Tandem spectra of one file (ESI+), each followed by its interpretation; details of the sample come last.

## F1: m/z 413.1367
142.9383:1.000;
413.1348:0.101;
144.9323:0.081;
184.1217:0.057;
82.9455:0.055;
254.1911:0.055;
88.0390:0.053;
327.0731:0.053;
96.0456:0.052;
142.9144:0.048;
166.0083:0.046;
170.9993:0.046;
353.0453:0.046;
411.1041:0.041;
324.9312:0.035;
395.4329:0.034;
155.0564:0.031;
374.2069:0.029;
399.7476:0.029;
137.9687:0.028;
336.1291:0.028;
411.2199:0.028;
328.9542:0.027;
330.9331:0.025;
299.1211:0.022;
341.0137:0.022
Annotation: Small ions: 96.0456 C5H6NO+, 88.0390 C3H6NO2+. tR 3.3 min.

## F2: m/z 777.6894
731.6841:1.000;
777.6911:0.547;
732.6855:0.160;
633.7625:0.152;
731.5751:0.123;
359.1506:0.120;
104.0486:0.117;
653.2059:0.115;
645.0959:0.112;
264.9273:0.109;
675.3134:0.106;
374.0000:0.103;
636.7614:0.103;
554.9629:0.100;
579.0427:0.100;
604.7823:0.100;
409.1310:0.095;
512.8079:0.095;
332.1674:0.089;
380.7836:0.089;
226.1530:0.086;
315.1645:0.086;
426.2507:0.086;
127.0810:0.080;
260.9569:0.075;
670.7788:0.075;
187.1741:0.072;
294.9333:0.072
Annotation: Best ion formula, uncertain: C47H94NaO6+. This scan alone may not settle the call. tR 3.4 min.

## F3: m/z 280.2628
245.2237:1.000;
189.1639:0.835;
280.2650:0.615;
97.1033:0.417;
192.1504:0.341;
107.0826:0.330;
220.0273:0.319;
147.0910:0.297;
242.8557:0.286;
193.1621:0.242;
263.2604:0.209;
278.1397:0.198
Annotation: Tentatively the lipid FA 18:2 amide (C18H33NO, [M+H]+). Much of the strong signal is not assigned to this ion. tR 4.6 min.

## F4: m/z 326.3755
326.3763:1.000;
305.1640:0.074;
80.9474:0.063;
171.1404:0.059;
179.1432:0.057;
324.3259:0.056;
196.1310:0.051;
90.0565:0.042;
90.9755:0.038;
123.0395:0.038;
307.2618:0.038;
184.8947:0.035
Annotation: Best ion formula, uncertain: C22H48N+. This scan alone may not settle the call. tR 4.9 min.

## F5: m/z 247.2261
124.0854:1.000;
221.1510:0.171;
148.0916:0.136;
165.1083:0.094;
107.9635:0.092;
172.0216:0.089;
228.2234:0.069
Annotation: Best ion formula, uncertain: C14H31O3+. This ion alone may not settle the call. Much of the strong signal is not assigned to this ion. tR 5.1 min.

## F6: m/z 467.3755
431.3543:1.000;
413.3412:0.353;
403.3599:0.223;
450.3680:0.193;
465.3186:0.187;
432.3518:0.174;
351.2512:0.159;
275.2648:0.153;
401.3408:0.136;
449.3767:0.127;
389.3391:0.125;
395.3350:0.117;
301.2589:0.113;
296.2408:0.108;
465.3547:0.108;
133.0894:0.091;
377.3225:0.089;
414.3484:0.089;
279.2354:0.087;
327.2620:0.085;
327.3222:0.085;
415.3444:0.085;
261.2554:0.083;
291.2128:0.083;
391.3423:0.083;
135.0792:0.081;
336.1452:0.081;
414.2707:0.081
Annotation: Best ion formula, uncertain: C28H51O5+. This scan alone may not settle the call. tR 5.1 min.

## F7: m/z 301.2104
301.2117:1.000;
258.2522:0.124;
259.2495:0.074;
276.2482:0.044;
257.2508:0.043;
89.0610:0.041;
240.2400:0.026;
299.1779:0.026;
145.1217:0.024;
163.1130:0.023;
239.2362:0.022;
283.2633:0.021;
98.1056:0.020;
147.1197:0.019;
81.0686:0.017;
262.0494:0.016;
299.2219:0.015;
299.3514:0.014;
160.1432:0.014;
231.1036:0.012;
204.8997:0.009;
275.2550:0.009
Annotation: Small ions: 89.0610 C4H9O2+. Possible markers: 89.0610 (polyethylene glycol unit). tR 5.4 min.

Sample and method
Organism: Homo sapiens
Instrument: maXis
Project: DrugMetabolism
